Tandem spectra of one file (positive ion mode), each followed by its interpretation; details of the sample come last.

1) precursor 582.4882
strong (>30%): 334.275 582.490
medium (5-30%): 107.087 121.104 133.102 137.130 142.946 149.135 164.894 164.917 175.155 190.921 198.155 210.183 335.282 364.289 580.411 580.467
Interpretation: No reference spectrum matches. No formula scored well. By mass alone: 107.087 C8H11+. RT = 9.6 min

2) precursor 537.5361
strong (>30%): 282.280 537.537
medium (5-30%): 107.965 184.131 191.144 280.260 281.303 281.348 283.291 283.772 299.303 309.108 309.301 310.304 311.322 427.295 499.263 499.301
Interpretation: Tentatively N-[2-(hexadecanoylamino)ethyl]hexadecanamide, CCCCCCCCCCCCCCCC(=O)NCCNC(=O)CCCCCCCCCCCCCCC or a related isomer (C34H68N2O2, [M+H]+). This scan alone may not settle the call. RT = 8.9 min.
Assigned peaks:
537.537 C34H69N2O2+ (precursor)
299.303 C18H39N2O+
282.280 C18H36NO+
280.260 C18H34NO+
191.144 C13H19O+
Chance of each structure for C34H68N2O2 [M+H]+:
N-[2-(hexadecanoylamino)ethyl]hexadecanamide, CCCCCCCCCCCCCCCC(=O)NCCNC(=O)CCCCCCCCCCCCCCC 59%
none of these 41%

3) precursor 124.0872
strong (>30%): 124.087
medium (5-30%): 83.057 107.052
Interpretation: Ion formula C6H10N3+; adduct and structure open. This scan alone may not settle the call. RT = 9.6 min

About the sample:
Sample origin: Homo sapiens
MS platform: maXis
Sample: method: reverse phase C18, positive ESI, Maxis Impact II; clinical group: healthy; time: Week 7; material: skin swab, armpit
Study: Lululemon clothes study
